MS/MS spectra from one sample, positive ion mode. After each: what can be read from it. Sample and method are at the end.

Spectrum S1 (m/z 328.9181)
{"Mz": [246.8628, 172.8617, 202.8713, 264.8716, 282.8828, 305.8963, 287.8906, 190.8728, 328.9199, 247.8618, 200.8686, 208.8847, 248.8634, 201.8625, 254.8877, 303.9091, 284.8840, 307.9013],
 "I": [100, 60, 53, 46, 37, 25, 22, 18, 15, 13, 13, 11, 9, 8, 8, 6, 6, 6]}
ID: Reads as inorganic or metal-containing ion. Estimated probability 0.80. tR 10.0 min.

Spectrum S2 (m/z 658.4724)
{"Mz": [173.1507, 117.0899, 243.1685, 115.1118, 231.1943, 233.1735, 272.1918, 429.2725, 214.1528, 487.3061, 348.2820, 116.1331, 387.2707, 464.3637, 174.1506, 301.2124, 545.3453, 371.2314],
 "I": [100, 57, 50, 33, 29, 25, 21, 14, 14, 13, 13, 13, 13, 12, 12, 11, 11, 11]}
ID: Low-mass fragments fit 174.1506 C9H20NO2+. No confident formula. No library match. tR 9.2 min.

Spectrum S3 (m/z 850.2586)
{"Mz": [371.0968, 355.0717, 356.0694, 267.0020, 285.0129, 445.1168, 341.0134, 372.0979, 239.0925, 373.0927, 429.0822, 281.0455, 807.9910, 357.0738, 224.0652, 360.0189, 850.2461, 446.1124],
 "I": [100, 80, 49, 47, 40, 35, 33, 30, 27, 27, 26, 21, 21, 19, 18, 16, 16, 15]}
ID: Reads as siloxane background ion. This scan alone may not settle the call. Estimated probability 0.85. tR 9.6 min.

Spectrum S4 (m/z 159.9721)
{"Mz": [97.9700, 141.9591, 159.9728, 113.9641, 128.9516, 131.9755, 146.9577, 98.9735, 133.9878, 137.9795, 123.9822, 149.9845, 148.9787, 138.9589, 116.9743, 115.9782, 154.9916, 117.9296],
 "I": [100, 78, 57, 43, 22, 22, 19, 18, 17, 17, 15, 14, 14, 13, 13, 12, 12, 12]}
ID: Reads as inorganic or metal-containing ion. This scan alone may not settle the call. Estimated probability 0.73. tR 10.0 min.

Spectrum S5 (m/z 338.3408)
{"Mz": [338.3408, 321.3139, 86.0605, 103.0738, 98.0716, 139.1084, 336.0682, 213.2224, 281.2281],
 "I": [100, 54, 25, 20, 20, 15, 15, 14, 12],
 "annotation": ["C22H44NO+ precursor", "C22H41O+", "C4H8NO+", "", "", "", "", "C14H29O+", ""]}
ID: Tentatively the lipid FA 22:1 amide (C22H43NO, [M+H]+). Estimated probability 0.52. tR 9.8 min.

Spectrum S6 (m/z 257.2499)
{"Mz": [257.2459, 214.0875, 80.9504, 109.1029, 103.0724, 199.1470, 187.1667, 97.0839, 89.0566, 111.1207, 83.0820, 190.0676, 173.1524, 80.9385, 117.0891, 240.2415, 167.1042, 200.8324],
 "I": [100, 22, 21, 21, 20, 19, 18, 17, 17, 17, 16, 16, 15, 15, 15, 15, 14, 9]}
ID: Tentative composition C16H33O2+. This scan alone may not settle the call. Much of the strong signal is not assigned to this ion. tR 9.0 min.

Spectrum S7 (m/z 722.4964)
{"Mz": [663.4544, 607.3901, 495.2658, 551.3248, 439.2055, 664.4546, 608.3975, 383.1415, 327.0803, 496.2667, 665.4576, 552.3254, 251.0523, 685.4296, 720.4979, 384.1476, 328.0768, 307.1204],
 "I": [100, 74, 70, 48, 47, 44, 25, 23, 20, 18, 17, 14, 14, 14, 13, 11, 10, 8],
 "annotation": ["C42H64O4P+", "C38H56O4P+", "C30H40O4P+", "C34H48O4P+", "C26H32O4P+", "C41H63NO4P+", "", "", "", "", "", "", "", "", "", "", "", ""]}
ID: Tentative composition C44H69NO5P+. Estimated probability 0.58. tR 9.4 min.

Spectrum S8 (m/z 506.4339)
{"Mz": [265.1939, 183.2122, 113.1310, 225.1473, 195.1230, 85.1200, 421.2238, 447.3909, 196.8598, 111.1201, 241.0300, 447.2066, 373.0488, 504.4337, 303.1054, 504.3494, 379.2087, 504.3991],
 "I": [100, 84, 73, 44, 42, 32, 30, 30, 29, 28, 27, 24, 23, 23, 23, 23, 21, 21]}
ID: Low-mass fragments fit 113.1310 C8H17+. Ranked ion formulas (unconfirmed): C28H61NO4P+, score 0.49. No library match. tR 9.5 min.

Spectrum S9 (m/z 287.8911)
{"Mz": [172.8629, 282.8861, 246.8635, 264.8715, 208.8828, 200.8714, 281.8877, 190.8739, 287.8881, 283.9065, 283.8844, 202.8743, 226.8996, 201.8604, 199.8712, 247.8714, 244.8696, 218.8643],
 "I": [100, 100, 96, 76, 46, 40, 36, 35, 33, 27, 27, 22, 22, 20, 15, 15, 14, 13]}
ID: Reads as inorganic or metal-containing ion. This scan alone may not settle the call. Estimated probability 0.78. tR 10.0 min.

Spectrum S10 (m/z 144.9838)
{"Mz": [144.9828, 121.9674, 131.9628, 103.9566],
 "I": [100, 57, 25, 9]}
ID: Tentative composition C5H2N2NaS+. tR 9.0 min.

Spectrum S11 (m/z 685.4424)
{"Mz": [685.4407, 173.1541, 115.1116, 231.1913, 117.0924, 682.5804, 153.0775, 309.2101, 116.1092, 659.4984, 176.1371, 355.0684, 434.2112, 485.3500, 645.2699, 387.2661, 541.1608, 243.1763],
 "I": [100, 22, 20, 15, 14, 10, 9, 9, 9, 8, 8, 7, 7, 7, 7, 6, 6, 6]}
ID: Tentative composition C42H63NaO4P+. This ion alone may not settle the call. tR 9.4 min.

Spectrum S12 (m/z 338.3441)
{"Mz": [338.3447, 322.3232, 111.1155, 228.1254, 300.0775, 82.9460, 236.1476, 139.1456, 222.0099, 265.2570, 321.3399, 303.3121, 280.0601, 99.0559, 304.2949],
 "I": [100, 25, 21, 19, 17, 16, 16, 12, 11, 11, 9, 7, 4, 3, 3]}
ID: Ion formula C22H44NO+; adduct and structure open. This scan alone may not settle the call. tR 9.4 min.

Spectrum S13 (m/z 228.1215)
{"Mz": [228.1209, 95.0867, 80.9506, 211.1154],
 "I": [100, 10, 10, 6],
 "annotation": ["C9H19NNaO4+ precursor", "C7H11+", "", ""]}
ID: Ion C9H19NNaO4+, likely [M+Na]+ of C9H19NO4; structure open. This ion alone may not settle the call. Estimated probability 0.82. tR 9.3 min.

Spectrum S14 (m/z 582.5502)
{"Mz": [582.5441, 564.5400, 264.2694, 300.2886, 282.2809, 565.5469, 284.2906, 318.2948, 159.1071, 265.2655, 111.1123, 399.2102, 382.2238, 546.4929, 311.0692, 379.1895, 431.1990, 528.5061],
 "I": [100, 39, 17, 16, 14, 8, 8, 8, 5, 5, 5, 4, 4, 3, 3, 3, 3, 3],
 "annotation": ["C36H72NO4+ precursor", "C36H70NO3+", "C18H34N+", "C18H38NO2+", "C18H36NO+", "", "", "", "", "", "", "", "", "", "", "", "", ""]}
ID: Tentatively the lipid Cer 36:1;O3 (C36H71NO4, [M+H]+). Estimated probability 0.58. tR 9.6 min.

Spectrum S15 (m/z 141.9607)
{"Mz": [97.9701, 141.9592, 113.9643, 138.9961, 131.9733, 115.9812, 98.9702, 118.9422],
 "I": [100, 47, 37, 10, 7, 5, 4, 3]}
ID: Reads as inorganic or metal-containing ion. Estimated probability 0.80. tR 10.0 min.

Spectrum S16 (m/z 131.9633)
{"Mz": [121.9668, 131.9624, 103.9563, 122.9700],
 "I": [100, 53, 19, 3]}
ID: Reads as inorganic or metal-containing ion. Estimated probability 0.80. tR 9.9 min.

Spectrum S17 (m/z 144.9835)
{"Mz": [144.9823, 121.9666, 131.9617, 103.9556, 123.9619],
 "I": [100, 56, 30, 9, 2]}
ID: Tentative composition C5H2N2NaS+. This scan alone may not settle the call. tR 9.6 min.

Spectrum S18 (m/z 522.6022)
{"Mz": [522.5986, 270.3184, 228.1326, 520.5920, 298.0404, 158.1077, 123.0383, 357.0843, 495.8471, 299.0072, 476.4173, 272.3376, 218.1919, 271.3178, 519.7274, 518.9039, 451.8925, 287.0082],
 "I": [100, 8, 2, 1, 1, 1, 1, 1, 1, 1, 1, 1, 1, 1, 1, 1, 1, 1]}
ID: Tentative composition C36H76N+. This scan alone may not settle the call. tR 9.0 min.

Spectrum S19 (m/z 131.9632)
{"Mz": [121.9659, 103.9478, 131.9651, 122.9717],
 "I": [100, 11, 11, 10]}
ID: Reads as inorganic or metal-containing ion. This scan alone may not settle the call. Estimated probability 0.76. tR 9.4 min.

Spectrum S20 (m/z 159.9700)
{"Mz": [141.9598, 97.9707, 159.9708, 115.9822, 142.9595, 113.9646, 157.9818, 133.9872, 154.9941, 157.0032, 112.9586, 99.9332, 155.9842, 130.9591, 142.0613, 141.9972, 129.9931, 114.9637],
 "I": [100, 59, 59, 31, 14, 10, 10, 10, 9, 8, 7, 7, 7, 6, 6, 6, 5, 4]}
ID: Reads as inorganic or metal-containing ion. Estimated probability 0.80. tR 10.0 min.

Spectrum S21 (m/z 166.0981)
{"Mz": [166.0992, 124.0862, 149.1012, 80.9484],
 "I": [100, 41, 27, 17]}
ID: Ion formula C8H12N3O+; adduct and structure open. This scan alone may not settle the call. tR 9.3 min.

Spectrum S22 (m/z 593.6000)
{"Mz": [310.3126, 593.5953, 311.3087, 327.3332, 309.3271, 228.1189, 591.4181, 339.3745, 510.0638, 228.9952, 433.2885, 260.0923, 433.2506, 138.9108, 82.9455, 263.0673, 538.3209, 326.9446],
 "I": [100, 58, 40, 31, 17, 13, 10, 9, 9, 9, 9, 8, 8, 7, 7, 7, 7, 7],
 "annotation": ["C20H40NO+", "C38H77N2O2+ precursor", "C19H39N2O+", "C20H43N2O+", "C20H41N2+", "", "", "C22H47N2+", "", "", "", "", "", "", "", "", "", ""]}
ID: Tentative composition C38H77N2O2+. Estimated probability 0.58. tR 9.3 min.
Chance of each structure for C38H76N2O2 [M+H]+: CCCCCCCCCCCCCCCCCC(=O)NCCNC(=O)CCCCCCCCCCCCCCCCC: 44%; not listed: 56%

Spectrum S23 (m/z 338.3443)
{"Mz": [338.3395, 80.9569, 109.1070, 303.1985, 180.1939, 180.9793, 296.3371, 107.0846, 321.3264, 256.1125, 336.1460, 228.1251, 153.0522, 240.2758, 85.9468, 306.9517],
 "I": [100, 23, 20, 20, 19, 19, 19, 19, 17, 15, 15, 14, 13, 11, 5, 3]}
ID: Tentative composition C22H44NO+. This scan alone may not settle the call. Much of the strong signal is not assigned to this ion. tR 9.8 min.

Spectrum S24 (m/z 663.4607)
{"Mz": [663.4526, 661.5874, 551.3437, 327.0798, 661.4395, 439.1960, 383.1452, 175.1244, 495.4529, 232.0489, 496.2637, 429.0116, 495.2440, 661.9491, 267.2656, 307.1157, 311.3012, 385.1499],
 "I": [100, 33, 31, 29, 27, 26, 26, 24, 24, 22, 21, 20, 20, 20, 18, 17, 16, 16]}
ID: Tentative composition C42H64O4P+. This scan alone may not settle the call. Much of the strong signal is not assigned to this ion. tR 9.5 min.

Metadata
Instrument: maXis
Preparation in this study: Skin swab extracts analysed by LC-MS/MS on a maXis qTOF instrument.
Run type: pooled QC
Study: skin swabs
Tags: skin swabs, lesions
Accession: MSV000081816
